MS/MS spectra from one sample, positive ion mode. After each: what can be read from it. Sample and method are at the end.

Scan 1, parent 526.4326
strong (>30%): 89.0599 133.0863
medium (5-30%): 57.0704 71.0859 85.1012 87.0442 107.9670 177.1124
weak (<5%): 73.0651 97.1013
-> [M+NH4]+ of C27H56O8; a weak lead is CCCCCCCCCCCCCOCCOCCOCCOCCOCCOCCOCCO or something close to it. Class: Organooxygen compounds. Confidence 0.69. It comes off at 408 s.
Peak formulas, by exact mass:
  m/z 87.0442 C4H7O2+
  m/z 85.1012 C6H13+
  m/z 73.0651 C4H9O+
  m/z 71.0859 C5H11+
  m/z 57.0704 C4H9+
Chance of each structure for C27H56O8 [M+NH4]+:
  69% CCCCCCCCCCCCCOCCOCCOCCOCCOCCOCCOCCO
  4% CC(C)CCCCCCCCCCOCCOCCOCCOCCOCCOCCOCCO
  27% something else

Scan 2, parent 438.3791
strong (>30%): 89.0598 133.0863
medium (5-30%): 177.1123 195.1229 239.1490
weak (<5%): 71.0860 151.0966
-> C23H52NO6+; most likely C23H48O6 as [M+NH4]+. No structure assigned. Class: Organooxygen compounds. Confidence 0.89. It comes off at 409 s.
Peak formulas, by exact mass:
  m/z 239.1490 C10H23O6+ (C13H29N lost)
  m/z 195.1229 C8H19O5+
  m/z 151.0966 C6H15O4+
  m/z 71.0860 C5H11+
Chance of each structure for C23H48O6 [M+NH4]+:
  13% 2-[2-[2-[2-(2-tridecoxyethoxy)ethoxy]ethoxy]ethoxy]ethanol, CCCCCCCCCCCCCOCCOCCOCCOCCOCCO
  8% CCCCCCCCCCCC(C)OCCOCCOCCOCCOCCO (in silico)
  3% CCCCCCCC(CCCCC)OCCOCCOCCOCCOCCO
  76% something else

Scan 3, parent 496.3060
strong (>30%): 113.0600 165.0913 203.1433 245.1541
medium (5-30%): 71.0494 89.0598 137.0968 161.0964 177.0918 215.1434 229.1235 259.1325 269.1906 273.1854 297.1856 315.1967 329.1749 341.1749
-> C30H42NO5+; most likely C30H38O5 as [M+NH4]+. No structure assigned. Confidence 0.89. It comes off at 411 s.
Peak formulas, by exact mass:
  m/z 341.1749 C21H25O4+ (C9H17NO lost)
  m/z 329.1749 C20H25O4+ (C10H17NO lost)
  m/z 315.1967 C20H27O3+ (C10H15NO2 lost)
  m/z 297.1856 C20H25O2+ (C10H17NO3 lost)
  m/z 273.1854 C18H25O2+
  m/z 269.1906 C19H25O+
  m/z 259.1325 C16H19O3+
  m/z 245.1541 C16H21O2+
  m/z 229.1235 C15H17O2+
  m/z 215.1434 C15H19O+
  m/z 203.1433 C14H19O+
  m/z 177.0918 C11H13O2+
  m/z 165.0913 C10H13O2+
  m/z 161.0964 C11H13O+
  m/z 137.0968 C9H13O+
  m/z 113.0600 C6H9O2+
  m/z 71.0494 C4H7O+

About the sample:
Organism or sample type: Homo sapiens
Mass spectrometer: Q Exactive
Preparation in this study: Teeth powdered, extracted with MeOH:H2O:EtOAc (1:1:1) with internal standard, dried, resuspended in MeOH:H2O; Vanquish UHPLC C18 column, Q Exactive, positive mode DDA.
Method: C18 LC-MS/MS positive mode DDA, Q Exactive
Treatment: peroxymonosulfate bleaching
Material: tooth crown (enamel and dentin)
Dataset: phase 3 300 human teeth samples
MassIVE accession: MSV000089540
